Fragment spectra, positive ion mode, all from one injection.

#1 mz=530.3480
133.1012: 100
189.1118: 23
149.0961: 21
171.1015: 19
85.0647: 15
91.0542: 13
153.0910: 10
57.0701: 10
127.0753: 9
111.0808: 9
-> Likely formula C31H44O6 ([M+NH4]+, ion C31H48NO6+). Class: Benzene and substituted derivatives. Confidence 0.90. Observed at 482 s.
Peak formulas, by exact mass: 57.0701 C4H9+; 85.0647 C5H9O+; 91.0542 C7H7+; 111.0808 C7H11O+; 127.0753 C7H11O2+; 133.1012 C10H13+; 149.0961 C10H13O+; 153.0910 C9H13O2+; 171.1015 C9H15O3+; 189.1118 C9H17O4+

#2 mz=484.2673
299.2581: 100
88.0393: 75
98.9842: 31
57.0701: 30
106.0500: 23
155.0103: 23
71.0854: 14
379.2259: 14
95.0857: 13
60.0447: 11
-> Tentatively the lipid LPS 15:0 (C21H42NO9P, [M+H]+). Confidence 0.60. Observed at 482 s.
Peak formulas, by exact mass: 57.0701 C4H9+; 60.0447 C2H6NO+; 71.0854 C5H11+; 88.0393 C3H6NO2+; 95.0857 C7H11+; 98.9842 H4O4P+; 106.0500 C3H8NO3+; 155.0103 C3H8O5P+; 299.2581 C18H35O3+; 379.2259 C18H36O6P+

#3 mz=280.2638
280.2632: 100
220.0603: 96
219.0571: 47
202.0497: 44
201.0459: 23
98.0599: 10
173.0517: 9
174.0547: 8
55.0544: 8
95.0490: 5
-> Best ion formula, uncertain: C18H34NO+. This scan alone may not settle the call. Observed at 483 s.

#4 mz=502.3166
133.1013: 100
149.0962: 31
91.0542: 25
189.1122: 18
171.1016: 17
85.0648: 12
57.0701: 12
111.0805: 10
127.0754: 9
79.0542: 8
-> [M+NH4]+ of C29H40O6, probably CCCc1ccc(C2OC(C(O)CO)C3OC(c4ccc(CCC)cc4)OC(CCC)C3O2)cc1. Class: Benzene and substituted derivatives. Confidence 0.80. Observed at 484 s.
Peak formulas, by exact mass: 57.0701 C4H9+; 79.0542 C6H7+; 85.0648 C5H9O+; 91.0542 C7H7+ benzyl/tropylium; 111.0805 C7H11O+; 127.0754 C7H11O2+; 133.1013 C10H13+; 149.0962 C10H13O+; 171.1016 C9H15O3+; 189.1122 C9H17O4+
Structure candidates for C29H40O6 [M+NH4]+, most likely first: 80% CCCc1ccc(C2OC(C(O)CO)C3OC(c4ccc(CCC)cc4)OC(CCC)C3O2)cc1; 20% none of these

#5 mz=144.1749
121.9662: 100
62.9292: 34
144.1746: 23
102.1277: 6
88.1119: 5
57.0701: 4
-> Best ion formula, uncertain: C9H22N+. Much of the strong signal is not assigned to this ion. Observed at 484 s.

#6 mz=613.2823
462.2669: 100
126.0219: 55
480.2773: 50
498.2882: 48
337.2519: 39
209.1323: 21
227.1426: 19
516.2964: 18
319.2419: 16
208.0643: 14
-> The ion is C26H49N2O10S2+. Observed at 485 s.

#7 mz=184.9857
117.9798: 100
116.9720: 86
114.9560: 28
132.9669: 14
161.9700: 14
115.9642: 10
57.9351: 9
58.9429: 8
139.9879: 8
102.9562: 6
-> Reads as inorganic or metal-containing ion. Confidence 0.80. Observed at 485 s.

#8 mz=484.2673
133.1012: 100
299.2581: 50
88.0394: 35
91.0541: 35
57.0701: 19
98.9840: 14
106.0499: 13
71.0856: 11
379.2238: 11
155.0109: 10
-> Tentatively the lipid LPS 15:0 (C21H42NO9P, [M+H]+). This scan alone may not settle the call. Confidence 0.59. Observed at 487 s.
Peak formulas, by exact mass: 57.0701 C4H9+; 71.0856 C5H11+; 88.0394 C3H6NO2+; 91.0541 C7H7+; 98.9840 H4O4P+; 106.0499 C3H8NO3+; 133.1012 C10H13+; 155.0109 C3H8O5P+; 299.2581 C18H35O3+; 379.2238 C18H36O6P+

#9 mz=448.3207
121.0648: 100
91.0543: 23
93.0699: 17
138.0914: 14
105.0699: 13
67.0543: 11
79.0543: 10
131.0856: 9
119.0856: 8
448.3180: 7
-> Best ion formula, uncertain: C28H43NNaO2+. Confidence 0.80. Observed at 488 s.
Peak formulas, by exact mass: 67.0543 C5H7+; 79.0543 C6H7+; 91.0543 C7H7+; 93.0699 C7H9+; 105.0699 C8H9+; 119.0856 C9H11+; 121.0648 C8H9O+; 131.0856 C10H11+; 138.0914 C8H12NO+; 448.3180 C28H43NNaO2+ precursor

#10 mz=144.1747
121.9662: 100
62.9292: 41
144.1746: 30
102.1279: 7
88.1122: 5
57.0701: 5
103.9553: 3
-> Best ion formula, uncertain: C9H22N+. Much of the strong signal is not assigned to this ion. Observed at 488 s.

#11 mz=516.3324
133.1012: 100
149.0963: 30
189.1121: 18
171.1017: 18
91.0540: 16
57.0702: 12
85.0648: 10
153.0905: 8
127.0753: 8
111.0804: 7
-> Likely formula C30H42O6 ([M+NH4]+, ion C30H46NO6+). Confidence 0.75. Observed at 489 s.
Peak formulas, by exact mass: 57.0702 C4H9+; 85.0648 C5H9O+; 91.0540 C7H7+; 111.0804 C7H11O+; 127.0753 C7H11O2+; 133.1012 C10H13+; 149.0963 C10H13O+; 153.0905 C9H13O2+; 171.1017 C9H15O3+; 189.1121 C9H17O4+

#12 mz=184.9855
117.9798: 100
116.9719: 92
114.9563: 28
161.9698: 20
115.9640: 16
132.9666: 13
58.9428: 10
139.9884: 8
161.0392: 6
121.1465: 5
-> Reads as inorganic or metal-containing ion. Confidence 0.80. Observed at 490 s.

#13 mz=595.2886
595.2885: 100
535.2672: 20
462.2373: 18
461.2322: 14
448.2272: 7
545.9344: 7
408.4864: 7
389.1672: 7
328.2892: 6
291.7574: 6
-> Best ion formula, uncertain: C32H44NaO9+. Confidence 0.51. Observed at 492 s.
Peak formulas, by exact mass: 461.2322 C29H33O5+; 462.2373 C27H35NaO5+•; 535.2672 C30H40NaO7+ loss of C2H4O2; 595.2885 C32H44NaO9+ precursor

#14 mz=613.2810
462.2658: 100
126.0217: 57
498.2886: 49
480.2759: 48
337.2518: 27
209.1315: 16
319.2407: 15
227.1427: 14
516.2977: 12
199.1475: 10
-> [M+NH4]+ of C26H45NO10S2; a weak lead is 3-Sulfocholyltaurine, CC(CCC(=O)NCCS(=O)(=O)O)C1CCC2C3C(O)CC4CC(OS(=O)(=O)O)CCC4(C)C3CC(O)C12C or something close to it. Confidence 0.52. Observed at 492 s.
Peak formulas, by exact mass: 126.0217 C2H8NO3S+; 199.1475 C15H19+; 227.1427 C16H19O+; 516.2977 C26H46NO7S+ loss of H3NO3S
Structure candidates for C26H45NO10S2 [M+NH4]+, most likely first: 26% 3-Sulfocholyltaurine, CC(CCC(=O)NCCS(=O)(=O)O)C1CCC2C3C(O)CC4CC(OS(=O)(=O)O)CCC4(C)C3CC(O)C12C; 16% CC(CCC(=O)NCCS(=O)(=O)O)C1CCC2C3C(OS(=O)(=O)O)CC4CC(O)CCC4(C)C3CC(O)C12C; 58% none of these

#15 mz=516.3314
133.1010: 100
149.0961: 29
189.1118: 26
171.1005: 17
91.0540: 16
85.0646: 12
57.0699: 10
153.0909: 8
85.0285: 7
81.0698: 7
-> Likely formula C30H42O6 ([M+NH4]+, ion C30H46NO6+). Confidence 0.75. Observed at 493 s.
Peak formulas, by exact mass: 57.0699 C4H9+; 81.0698 C6H9+; 85.0285 C4H5O2+; 85.0646 C5H9O+; 91.0540 C7H7+; 133.1010 C10H13+; 149.0961 C10H13O+; 153.0909 C9H13O2+; 189.1118 C9H17O4+

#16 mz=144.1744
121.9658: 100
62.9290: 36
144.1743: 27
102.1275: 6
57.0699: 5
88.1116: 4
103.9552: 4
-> Best ion formula, uncertain: C9H22N+. Much of the strong signal is not assigned to this ion. Observed at 494 s.

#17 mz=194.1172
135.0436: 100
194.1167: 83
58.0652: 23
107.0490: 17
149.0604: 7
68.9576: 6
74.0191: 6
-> Tentatively (4-carboxyphenyl)methyl-trimethylazanium, C[N+](C)(C)Cc1ccc(C(=O)O)cc1 (C11H16NO2, [M]+). Confidence 0.57. Observed at 494 s.
Peak formulas, by exact mass: 58.0652 C3H8N+; 107.0490 C7H7O+ loss of C4H9NO; 135.0436 C8H7O2+ loss of C3H9N; 149.0604 C9H9O2+ loss of C2H7N; 194.1167 C11H16NO2+ precursor
Structure candidates for C11H16NO2 [M]+, most likely first: 57% (4-carboxyphenyl)methyl-trimethylazanium, C[N+](C)(C)Cc1ccc(C(=O)O)cc1; 6% (3-carboxyphenyl)methyl-trimethylazanium, C[N+](C)(C)Cc1cccc(C(=O)O)c1; 37% none of these

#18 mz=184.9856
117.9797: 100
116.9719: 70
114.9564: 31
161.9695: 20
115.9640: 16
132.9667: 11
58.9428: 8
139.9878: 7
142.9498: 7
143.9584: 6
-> Reads as inorganic or metal-containing ion. Confidence 0.80. Observed at 494 s.

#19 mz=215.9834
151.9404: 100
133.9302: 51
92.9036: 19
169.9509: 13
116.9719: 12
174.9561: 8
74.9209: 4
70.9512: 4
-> Reads as inorganic or metal-containing ion. Confidence 0.80. Observed at 495 s.

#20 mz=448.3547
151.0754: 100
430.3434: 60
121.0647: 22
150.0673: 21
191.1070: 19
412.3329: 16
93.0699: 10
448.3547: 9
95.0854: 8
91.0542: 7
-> Tentative formulas, best first: C26H46N3O3+, score 0.78. If right, neutral C26H45N3O3, [M+H]+. If C26H46N3O3+: peaks explained: 430.3434 C26H44N3O2+, 412.3329 C26H42N3O+, 191.1070 C12H15O2+, 151.0754 C9H11O2+, 121.0647 C8H9O+, 95.0854 C7H11+, 93.0699 C7H9+, 91.0542 C7H7+. Mass differences fit H2O to 430.3434, 2 H2O to 412.3329. Observed at 495 s.

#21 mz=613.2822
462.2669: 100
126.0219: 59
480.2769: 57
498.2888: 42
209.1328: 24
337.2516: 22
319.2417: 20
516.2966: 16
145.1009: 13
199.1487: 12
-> The ion is C26H49N2O10S2+. Class: Steroids and steroid derivatives. Confidence 0.97. Observed at 496 s.
Peak formulas, by exact mass: 126.0219 C2H8NO3S+; 145.1009 C11H13+; 199.1487 C15H19+; 209.1328 C16H17+

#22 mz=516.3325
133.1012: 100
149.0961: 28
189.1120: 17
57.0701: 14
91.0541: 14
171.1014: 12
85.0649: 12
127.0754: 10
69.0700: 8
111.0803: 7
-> Likely formula C30H42O6 ([M+NH4]+, ion C30H46NO6+). Confidence 0.73. Observed at 497 s.
Peak formulas, by exact mass: 57.0701 C4H9+; 69.0700 C5H9+; 85.0649 C5H9O+; 91.0541 C7H7+; 111.0803 C7H11O+; 127.0754 C7H11O2+; 133.1012 C10H13+; 149.0961 C10H13O+; 171.1014 C9H15O3+; 189.1120 C9H17O4+

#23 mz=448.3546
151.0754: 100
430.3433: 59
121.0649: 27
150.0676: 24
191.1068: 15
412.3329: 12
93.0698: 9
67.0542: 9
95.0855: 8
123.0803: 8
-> Tentative formulas, best first: C26H46N3O3+, score 0.78. If right, neutral C26H45N3O3, [M+H]+. If C26H46N3O3+: main product ions: 430.3433 C26H44N3O2+, 412.3329 C26H42N3O+, 191.1068 C12H15O2+, 151.0754 C9H11O2+, 123.0803 C8H11O+, 121.0649 C8H9O+, 95.0855 C7H11+, 93.0698 C7H9+, 67.0542 C5H7+. Mass differences fit H2O to 430.3433, 2 H2O to 412.3329. Observed at 498 s.

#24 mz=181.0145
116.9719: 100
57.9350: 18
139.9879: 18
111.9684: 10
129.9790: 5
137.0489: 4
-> Reads as inorganic or metal-containing ion. Confidence 0.80. Observed at 499 s.

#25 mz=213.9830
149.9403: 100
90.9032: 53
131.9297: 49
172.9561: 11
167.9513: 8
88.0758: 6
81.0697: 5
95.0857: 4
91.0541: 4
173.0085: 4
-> Reads as inorganic or metal-containing ion. Confidence 0.80. Observed at 499 s.

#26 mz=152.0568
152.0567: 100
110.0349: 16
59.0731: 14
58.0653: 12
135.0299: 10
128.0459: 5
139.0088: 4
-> The ion is C5H6N5O+. Observed at 499 s.

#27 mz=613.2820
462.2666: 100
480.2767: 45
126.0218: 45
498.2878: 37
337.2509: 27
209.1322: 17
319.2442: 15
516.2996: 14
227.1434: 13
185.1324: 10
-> The ion is C26H49N2O10S2+. Class: Steroids and steroid derivatives. Confidence 0.97. Observed at 500 s.
Peak formulas, by exact mass: 126.0218 C2H8NO3S+; 185.1324 C14H17+; 227.1434 C16H19O+; 319.2442 C21H35S+; 337.2509 C16H37N2O3S+; 516.2996 C26H46NO7S+ loss of H3NO3S

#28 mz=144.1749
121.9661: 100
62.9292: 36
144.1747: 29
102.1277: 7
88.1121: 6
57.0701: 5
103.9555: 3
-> Best ion formula, uncertain: C9H22N+. Much of the strong signal is not assigned to this ion. Observed at 502 s.

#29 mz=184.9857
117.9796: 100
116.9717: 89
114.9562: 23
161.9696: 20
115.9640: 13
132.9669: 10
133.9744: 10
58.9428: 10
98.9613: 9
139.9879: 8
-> Reads as inorganic or metal-containing ion. Confidence 0.80. Observed at 503 s.

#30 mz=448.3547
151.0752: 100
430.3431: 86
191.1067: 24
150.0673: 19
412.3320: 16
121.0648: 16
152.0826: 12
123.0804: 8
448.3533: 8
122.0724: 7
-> Tentative formulas, best first: C26H46N3O3+, score 0.73. If right, neutral C26H45N3O3, [M+H]+. If C26H46N3O3+: peaks explained: 430.3431 C26H44N3O2+, 412.3320 C26H42N3O+, 191.1067 C12H15O2+, 152.0826 C7H10N3O+, 151.0752 C9H11O2+, 123.0804 C8H11O+, 121.0648 C8H9O+. Mass differences fit H2O to 430.3431, 2 H2O to 412.3320. Observed at 503 s.

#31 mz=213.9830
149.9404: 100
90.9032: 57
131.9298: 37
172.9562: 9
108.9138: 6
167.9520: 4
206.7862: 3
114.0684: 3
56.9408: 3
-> Reads as inorganic or metal-containing ion. Confidence 0.80. Observed at 505 s.

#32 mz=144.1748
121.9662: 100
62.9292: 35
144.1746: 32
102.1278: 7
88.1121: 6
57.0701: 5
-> Best ion formula, uncertain: C9H22N+. Much of the strong signal is not assigned to this ion. Observed at 506 s.

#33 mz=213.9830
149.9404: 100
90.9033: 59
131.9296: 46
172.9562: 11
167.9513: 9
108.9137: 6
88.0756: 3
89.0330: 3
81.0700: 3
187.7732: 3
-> Reads as inorganic or metal-containing ion. Confidence 0.80. Observed at 509 s.

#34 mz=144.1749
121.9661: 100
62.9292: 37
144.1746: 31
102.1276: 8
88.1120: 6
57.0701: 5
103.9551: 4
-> Best ion formula, uncertain: C9H22N+. Much of the strong signal is not assigned to this ion. Observed at 509 s.

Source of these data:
Organism or sample type: Mus musculus
Mass spectrometer: Q Exactive
Sample: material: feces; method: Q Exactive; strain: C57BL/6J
Study: Hyperglycemic Gut Antibiotic Resilience
